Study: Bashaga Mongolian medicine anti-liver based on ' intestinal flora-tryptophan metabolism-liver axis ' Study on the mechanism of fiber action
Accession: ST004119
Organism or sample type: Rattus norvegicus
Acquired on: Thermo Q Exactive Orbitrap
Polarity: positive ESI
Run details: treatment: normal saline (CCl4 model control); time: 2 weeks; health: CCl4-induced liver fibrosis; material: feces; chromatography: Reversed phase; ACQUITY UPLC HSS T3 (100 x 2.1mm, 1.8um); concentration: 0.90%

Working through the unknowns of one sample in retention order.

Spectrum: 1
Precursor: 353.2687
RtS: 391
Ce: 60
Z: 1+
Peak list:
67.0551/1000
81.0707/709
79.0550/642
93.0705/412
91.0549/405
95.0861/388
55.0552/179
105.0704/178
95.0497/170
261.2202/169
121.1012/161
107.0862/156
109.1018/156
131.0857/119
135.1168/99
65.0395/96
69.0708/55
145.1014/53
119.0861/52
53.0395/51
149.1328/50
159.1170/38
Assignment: A weak lead: MG 18:3, C21H36O4, [M+H]+. Confidence 0.55.
Peak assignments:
- 53.0395: C4H5+
- 55.0552: C4H7+
- 65.0395: C5H5+
- 67.0551: C5H7+
- 69.0708: C5H9+
- 79.0550: C6H7+
- 81.0707: C6H9+
- 91.0549: C7H7+
- 93.0705: C7H9+
- 95.0497: C6H7O+
- 95.0861: C7H11+
- 105.0704: C8H9+
- 107.0862: C8H11+
- 109.1018: C8H13+
- 119.0861: C9H11+
- 121.1012: C9H13+
- 131.0857: C10H11+
- 135.1168: C10H15+
- 145.1014: C11H13+
- 149.1328: C11H17+

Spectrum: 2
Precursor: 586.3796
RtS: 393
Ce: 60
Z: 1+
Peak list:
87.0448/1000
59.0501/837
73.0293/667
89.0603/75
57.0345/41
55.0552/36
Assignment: Tentative composition C27H56NO12+. This spectrum alone may not be enough to confirm it. Confidence 0.71.
Peak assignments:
- 57.0345: C3H5O+
- 59.0501: C3H7O+
- 73.0293: C3H5O2+
- 87.0448: C4H7O2+
- 89.0603: C4H9O2+

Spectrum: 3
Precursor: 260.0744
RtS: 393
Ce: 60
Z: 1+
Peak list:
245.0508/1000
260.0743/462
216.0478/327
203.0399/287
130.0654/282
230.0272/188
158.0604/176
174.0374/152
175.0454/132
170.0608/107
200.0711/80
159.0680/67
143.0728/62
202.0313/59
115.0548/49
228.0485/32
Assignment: Likely formula C14H13NO2S ([M+H]+, ion C14H14NO2S+). Confidence 0.85.
Peak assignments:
- 115.0548: C9H7+
- 130.0654: C9H8N+
- 158.0604: C10H8NO+
- 170.0608: C11H8NO+ (loss of C3H6OS)
- 174.0374: C10H8NS+ (loss of C4H6O2)
- 175.0454: C10H9NS+•
- 200.0711: C12H10NO2+ (loss of C2H4S)
- 245.0508: C13H11NO2S+•
- 260.0743: precursor

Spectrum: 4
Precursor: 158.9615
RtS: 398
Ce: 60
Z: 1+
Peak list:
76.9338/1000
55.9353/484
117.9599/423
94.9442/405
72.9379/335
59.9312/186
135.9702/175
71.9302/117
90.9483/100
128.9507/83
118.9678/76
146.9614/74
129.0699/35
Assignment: Reads as inorganic or metal-containing ion. Confidence 0.80.

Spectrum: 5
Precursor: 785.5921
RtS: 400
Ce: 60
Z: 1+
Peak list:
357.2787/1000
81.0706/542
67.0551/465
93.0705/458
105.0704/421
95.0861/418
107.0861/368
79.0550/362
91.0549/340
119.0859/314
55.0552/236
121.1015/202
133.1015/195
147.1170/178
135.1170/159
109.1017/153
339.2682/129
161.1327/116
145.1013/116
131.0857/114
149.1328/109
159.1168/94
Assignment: The ion is C48H81O8+. Class: Steroids and steroid derivatives. Confidence 1.00.
Peak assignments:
- 55.0552: C4H7+
- 67.0551: C5H7+
- 79.0550: C6H7+
- 81.0706: C6H9+
- 91.0549: C7H7+
- 93.0705: C7H9+
- 95.0861: C7H11+
- 105.0704: C8H9+
- 107.0861: C8H11+
- 109.1017: C8H13+
- 119.0859: C9H11+
- 121.1015: C9H13+
- 131.0857: C10H11+
- 133.1015: C10H13+
- 135.1170: C10H15+
- 145.1013: C11H13+
- 147.1170: C11H15+
- 149.1328: C11H17+
- 159.1168: C12H15+
- 161.1327: C12H17+
Possible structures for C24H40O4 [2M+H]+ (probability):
- Deoxycholic acid, CC(CCC(=O)O)C1CCC2C3CCC4CC(O)CCC4(C)C3CC(O)C12C (0.30)
- ChenoDeoxyCholic acid, CC(CCC(=O)O)C1CCC2C3C(O)CC4CC(O)CCC4(C)C3CCC12C (0.04)
- not listed (0.66)

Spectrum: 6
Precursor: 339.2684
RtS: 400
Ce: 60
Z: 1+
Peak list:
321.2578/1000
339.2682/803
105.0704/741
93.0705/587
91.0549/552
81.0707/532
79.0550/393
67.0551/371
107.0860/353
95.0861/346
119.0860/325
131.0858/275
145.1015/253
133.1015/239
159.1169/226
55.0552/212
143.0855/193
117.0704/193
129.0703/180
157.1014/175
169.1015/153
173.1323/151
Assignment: The ion is C24H35O+. Confidence 0.97.
Peak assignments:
- 55.0552: C4H7+
- 67.0551: C5H7+
- 79.0550: C6H7+
- 81.0707: C6H9+
- 91.0549: C7H7+
- 93.0705: C7H9+
- 95.0861: C7H11+
- 105.0704: C8H9+
- 107.0860: C8H11+
- 117.0704: C9H9+
- 119.0860: C9H11+
- 129.0703: C10H9+
- 131.0858: C10H11+
- 133.1015: C10H13+
- 143.0855: C11H11+
- 145.1015: C11H13+
- 157.1014: C12H13+
- 159.1169: C12H15+
- 169.1015: C13H13+
- 339.2682: precursor

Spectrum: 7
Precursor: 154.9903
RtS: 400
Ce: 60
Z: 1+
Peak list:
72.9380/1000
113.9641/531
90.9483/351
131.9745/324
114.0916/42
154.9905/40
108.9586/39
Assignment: Reads as inorganic or metal-containing ion. Confidence 0.80.

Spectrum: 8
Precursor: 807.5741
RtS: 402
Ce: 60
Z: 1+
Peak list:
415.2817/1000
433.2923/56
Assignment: Tentative composition C48H80NaO8+.

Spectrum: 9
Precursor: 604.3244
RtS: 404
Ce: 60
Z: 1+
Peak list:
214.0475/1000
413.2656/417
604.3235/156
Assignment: Likely formula C34H47NO7 ([M+Na]+, ion C34H47NNaO7+). Confidence 0.83.
Peak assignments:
- 214.0475: C9H10O6+•
- 604.3235: precursor
Possible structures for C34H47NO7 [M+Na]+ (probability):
- CC(CCC(=O)O)C1CCC2C3C(O)CC4CC(OC(=O)CC5C(=O)Nc6ccccc65)CCC4(C)C3CC(O)C12C (in silico) (0.20)
- not listed (0.80)

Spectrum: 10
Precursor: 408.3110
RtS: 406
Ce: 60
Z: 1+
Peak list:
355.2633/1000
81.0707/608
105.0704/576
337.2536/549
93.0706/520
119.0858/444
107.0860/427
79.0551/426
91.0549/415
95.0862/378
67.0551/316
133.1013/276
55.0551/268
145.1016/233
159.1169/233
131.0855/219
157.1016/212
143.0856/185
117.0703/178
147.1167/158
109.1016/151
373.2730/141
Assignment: Likely formula C24H38O4 ([M+NH4]+, ion C24H42NO4+). Class: Steroids and steroid derivatives. Confidence 0.97.
Peak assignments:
- 55.0551: C4H7+
- 67.0551: C5H7+
- 79.0551: C6H7+
- 81.0707: C6H9+
- 91.0549: C7H7+
- 93.0706: C7H9+
- 95.0862: C7H11+
- 105.0704: C8H9+
- 107.0860: C8H11+
- 109.1016: C8H13+
- 117.0703: C9H9+
- 119.0858: C9H11+
- 131.0855: C10H11+
- 133.1013: C10H13+
- 143.0856: C11H11+
- 145.1016: C11H13+
- 147.1167: C11H15+
- 157.1016: C12H13+
- 159.1169: C12H15+
- 337.2536: C24H33O+ (loss of H9NO3)
Possible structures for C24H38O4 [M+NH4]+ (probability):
- Apocholic acid, CC(CCC(=O)O)C1CCC2=C3CCC4CC(O)CCC4(C)C3CC(O)C21C (0.30)
- 7alpha-hydroxy-3-oxo-5beta-cholan-24-oate, CC(CCC(=O)O)C1CCC2C3C(O)CC4CC(=O)CCC4(C)C3CCC12C (0.15)
- not listed (0.55)

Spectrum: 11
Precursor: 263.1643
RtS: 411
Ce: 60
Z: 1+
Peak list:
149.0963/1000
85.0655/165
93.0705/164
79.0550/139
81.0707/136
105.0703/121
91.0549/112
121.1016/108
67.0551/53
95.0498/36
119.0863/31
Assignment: Likely formula C16H22O3 ([M+H]+, ion C16H23O3+). Confidence 0.86.
Peak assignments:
- 67.0551: C5H7+
- 79.0550: C6H7+
- 81.0707: C6H9+
- 85.0655: C5H9O+
- 91.0549: C7H7+
- 93.0705: C7H9+
- 105.0703: C8H9+
- 121.1016: C9H13+
- 149.0963: C10H13O+

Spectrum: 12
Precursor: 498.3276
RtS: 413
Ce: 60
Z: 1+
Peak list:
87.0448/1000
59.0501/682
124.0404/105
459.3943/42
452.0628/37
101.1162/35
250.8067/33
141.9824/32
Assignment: Small ions: 124.0404 C6H6NO2+, 87.0448 C4H7O2+.

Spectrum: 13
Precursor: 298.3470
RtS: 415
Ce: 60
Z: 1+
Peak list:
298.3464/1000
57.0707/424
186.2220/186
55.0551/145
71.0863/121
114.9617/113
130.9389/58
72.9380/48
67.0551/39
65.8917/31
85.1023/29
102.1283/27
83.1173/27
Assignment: Small ions: 102.1283 C6H16N+, 71.0863 C5H11+.

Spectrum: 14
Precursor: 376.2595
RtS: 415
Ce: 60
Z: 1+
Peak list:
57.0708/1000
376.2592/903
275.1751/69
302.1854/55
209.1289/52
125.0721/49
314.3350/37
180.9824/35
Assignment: [M+H]+ of C21H33N3O3; a weak lead is CC(C)(C)C(=O)Nc1cc(NC(=O)C(C)(C)C)cc(NC(=O)C(C)(C)C)c1 or something close to it. Confidence 0.51.
Peak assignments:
- 57.0708: C4H9+
- 125.0721: C6H9N2O+
- 209.1289: C11H17N2O2+
- 376.2592: precursor
Possible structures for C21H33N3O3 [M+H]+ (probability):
- CC(C)(C)C(=O)Nc1cc(NC(=O)C(C)(C)C)cc(NC(=O)C(C)(C)C)c1 (0.39)
- CC(C)CC(=O)Nc1cc(NC(=O)C(C)(C)C)cc(NC(=O)C(C)(C)C)c1 (0.07)
- CC(C)(C)C(=O)Nc1cccc(NC(=O)C(C)(C)C)c1NC(=O)C(C)(C)C (0.03)
- CC(C)(C)C(=O)Nc1ccc(NC(=O)C(C)(C)C)c(NC(=O)C(C)(C)C)c1 (0.03)
- not listed (0.48)

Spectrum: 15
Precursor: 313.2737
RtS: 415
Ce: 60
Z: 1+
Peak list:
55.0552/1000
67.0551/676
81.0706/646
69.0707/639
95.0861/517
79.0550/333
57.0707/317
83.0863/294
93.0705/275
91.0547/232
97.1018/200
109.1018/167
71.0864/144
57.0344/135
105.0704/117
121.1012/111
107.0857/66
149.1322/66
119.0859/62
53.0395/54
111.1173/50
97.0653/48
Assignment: A weak lead: FA 18:1;O methyl ester, C19H36O3, [M+H]+. Confidence 0.85.
Peak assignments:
- 53.0395: C4H5+
- 55.0552: C4H7+
- 57.0344: C3H5O+
- 57.0707: C4H9+
- 67.0551: C5H7+
- 69.0707: C5H9+
- 71.0864: C5H11+
- 79.0550: C6H7+
- 81.0706: C6H9+
- 83.0863: C6H11+
- 91.0547: C7H7+
- 93.0705: C7H9+
- 95.0861: C7H11+
- 97.0653: C6H9O+
- 97.1018: C7H13+
- 105.0704: C8H9+
- 107.0857: C8H11+
- 109.1018: C8H13+
- 111.1173: C8H15+
- 119.0859: C9H11+
- 121.1012: C9H13+

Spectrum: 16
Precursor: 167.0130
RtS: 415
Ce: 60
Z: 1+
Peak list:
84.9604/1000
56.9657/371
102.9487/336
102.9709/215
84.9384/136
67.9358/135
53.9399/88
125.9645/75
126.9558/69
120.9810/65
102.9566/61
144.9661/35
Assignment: Reads as inorganic or metal-containing ion. A better scan would help confirm this. Confidence 0.78.

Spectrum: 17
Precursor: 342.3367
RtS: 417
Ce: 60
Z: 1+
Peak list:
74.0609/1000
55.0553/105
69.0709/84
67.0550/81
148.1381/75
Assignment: Tentative composition C21H44NO2+. Confidence 0.90.
Peak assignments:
- 55.0553: C4H7+
- 67.0550: C5H7+
- 69.0709: C5H9+
- 74.0609: C3H8NO+
Possible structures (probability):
- 1-amino-3-octadec-9-enoxypropan-2-ol, CCCCCCCCC=CCCCCCCCCOCC(O)CN as [M+H]+ (0.07)
- dihydroxy-[(Z)-icos-11-en-2-yl]-methylazanium, CCCCCCCCC=CCCCCCCCCC(C)[N+](C)(O)O as [M]+ (0.04)
- not listed (0.89)

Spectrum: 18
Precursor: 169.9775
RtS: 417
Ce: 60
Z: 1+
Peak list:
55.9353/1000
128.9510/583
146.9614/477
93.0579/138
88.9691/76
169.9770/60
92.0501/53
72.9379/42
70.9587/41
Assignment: Reads as inorganic or metal-containing ion. Confidence 0.80.

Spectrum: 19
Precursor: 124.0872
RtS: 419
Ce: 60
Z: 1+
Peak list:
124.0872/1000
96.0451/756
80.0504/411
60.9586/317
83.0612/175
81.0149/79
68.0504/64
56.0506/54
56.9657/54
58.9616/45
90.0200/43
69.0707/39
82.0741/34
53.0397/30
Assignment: Tentative composition C6H10N3+. This spectrum alone may not be enough to confirm it.

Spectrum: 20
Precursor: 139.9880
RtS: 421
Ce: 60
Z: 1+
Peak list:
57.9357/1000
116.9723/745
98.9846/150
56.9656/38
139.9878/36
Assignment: Reads as inorganic or metal-containing ion. Confidence 0.80.

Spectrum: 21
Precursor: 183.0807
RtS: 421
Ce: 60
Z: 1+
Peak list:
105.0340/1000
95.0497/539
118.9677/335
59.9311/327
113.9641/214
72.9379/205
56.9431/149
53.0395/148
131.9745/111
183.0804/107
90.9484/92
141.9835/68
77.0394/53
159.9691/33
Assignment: [M+H]+ of C13H10O, probably Benzophenone, O=C(c1ccccc1)c1ccccc1. Class: Benzene and substituted derivatives. Confidence 0.89.
Peak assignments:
- 53.0395: C4H5+
- 77.0394: C6H5+ phenyl
- 95.0497: C6H7O+ (loss of C7H4)
- 105.0340: C7H5O+ benzoyl
- 183.0804: precursor
Possible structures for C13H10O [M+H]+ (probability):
- Benzophenone, O=C(c1ccccc1)c1ccccc1 (0.89)
- not listed (0.11)

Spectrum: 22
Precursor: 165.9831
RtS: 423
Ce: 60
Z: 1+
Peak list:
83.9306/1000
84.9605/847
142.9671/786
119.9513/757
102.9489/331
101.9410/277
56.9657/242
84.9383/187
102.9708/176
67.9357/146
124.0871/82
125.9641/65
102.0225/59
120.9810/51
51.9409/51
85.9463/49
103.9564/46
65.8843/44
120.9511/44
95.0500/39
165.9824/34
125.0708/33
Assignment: Reads as inorganic or metal-containing ion. Confidence 0.80.
